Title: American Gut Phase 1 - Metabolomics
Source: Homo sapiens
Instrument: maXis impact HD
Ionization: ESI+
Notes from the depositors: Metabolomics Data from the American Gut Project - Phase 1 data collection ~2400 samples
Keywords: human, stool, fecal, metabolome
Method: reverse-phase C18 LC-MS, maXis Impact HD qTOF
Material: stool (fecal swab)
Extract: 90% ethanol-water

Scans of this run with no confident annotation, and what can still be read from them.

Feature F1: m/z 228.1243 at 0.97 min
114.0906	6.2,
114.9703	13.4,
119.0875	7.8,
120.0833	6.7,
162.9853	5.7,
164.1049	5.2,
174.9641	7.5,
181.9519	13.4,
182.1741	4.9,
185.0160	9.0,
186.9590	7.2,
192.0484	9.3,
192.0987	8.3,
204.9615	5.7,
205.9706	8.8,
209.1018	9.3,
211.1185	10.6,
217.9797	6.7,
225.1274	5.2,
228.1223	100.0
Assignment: Tentative composition C11H18NO4+. A better scan would help confirm this.

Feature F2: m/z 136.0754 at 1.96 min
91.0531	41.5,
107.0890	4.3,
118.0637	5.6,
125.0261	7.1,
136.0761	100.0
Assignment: Ion formula C8H10NO+; adduct and structure open.

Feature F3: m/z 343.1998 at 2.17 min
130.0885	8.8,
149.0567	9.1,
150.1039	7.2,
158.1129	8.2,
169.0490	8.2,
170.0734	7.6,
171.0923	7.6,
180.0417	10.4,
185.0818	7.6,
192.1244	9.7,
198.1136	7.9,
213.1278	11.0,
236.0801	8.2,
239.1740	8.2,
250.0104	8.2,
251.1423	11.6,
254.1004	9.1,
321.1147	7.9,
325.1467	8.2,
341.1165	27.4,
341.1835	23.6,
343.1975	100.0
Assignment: Tentative composition C15H27N4O5+. A better scan would help confirm this.

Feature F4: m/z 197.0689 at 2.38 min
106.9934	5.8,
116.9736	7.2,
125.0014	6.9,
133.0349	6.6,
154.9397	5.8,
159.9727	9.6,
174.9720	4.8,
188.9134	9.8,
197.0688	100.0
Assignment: Ion formula C10H10N2NaO+; adduct and structure open. This ion alone may not settle the call.

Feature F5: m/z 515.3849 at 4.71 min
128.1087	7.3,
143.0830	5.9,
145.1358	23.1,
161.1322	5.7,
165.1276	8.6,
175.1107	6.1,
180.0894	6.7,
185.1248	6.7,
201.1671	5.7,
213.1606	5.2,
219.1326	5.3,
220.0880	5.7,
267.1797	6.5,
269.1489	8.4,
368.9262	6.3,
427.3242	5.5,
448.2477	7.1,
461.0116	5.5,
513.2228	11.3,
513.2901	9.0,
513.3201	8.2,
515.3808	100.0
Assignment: By mass alone: 165.1276 C11H17O+, 161.1322 C12H17+. No confident formula. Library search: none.

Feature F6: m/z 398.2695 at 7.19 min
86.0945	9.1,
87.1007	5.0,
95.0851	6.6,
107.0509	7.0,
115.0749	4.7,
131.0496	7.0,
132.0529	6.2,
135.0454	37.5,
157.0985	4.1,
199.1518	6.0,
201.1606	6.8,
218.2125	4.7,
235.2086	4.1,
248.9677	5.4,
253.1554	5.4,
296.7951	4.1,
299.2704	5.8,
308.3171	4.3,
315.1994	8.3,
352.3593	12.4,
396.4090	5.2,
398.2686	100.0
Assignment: Tentative composition C25H36NO3+.

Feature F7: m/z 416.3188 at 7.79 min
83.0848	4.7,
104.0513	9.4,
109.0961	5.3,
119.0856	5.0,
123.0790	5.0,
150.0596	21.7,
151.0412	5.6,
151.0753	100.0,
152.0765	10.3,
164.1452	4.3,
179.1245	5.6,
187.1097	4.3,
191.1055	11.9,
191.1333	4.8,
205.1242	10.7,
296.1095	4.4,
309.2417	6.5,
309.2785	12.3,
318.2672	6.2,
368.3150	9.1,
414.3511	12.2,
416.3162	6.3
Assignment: Tentative composition C23H46NO3S+.
Fragment ions: 83.0848 = C6H11+; 119.0856 = C9H11+; 151.0753 = C9H11O2+; 191.1055 = C12H15O2+; 309.2417 = C19H33O3+; 309.2785 = C20H37O2+; 368.3150 = C22H42NO3+; 416.3162 = C23H46NO3S+ (precursor)

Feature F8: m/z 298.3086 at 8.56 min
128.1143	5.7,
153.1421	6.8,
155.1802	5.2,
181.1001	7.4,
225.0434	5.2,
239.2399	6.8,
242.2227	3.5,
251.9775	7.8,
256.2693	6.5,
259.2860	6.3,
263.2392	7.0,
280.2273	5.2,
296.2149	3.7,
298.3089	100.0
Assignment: Tentative composition C19H40NO+. A better scan would help confirm this.

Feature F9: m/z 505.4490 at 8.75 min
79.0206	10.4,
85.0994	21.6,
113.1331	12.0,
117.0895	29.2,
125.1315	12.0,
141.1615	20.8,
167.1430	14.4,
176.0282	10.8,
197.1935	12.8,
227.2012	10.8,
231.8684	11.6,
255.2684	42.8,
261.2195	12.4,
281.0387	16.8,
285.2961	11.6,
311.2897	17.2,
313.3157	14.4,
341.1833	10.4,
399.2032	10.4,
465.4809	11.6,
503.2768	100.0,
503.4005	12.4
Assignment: By mass alone: 125.1315 C9H17+, 113.1331 C8H17+. No confident formula. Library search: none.

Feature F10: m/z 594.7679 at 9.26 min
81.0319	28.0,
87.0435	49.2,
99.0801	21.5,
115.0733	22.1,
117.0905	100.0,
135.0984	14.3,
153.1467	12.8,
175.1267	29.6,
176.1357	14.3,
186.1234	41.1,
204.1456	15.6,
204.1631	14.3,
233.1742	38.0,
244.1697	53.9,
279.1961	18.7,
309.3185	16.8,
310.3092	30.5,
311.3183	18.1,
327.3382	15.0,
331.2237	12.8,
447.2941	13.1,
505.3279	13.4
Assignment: By mass alone: 87.0435 C4H7O2+. No confident formula. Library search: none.

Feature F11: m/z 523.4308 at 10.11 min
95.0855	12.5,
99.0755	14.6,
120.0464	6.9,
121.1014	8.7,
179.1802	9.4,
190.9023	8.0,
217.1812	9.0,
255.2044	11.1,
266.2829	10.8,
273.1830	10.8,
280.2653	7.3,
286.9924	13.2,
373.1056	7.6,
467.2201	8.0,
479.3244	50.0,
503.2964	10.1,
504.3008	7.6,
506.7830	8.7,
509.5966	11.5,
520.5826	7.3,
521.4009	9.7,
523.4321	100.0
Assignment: By mass alone: 121.1014 C9H13+, 95.0855 C7H11+. No confident formula. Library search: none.
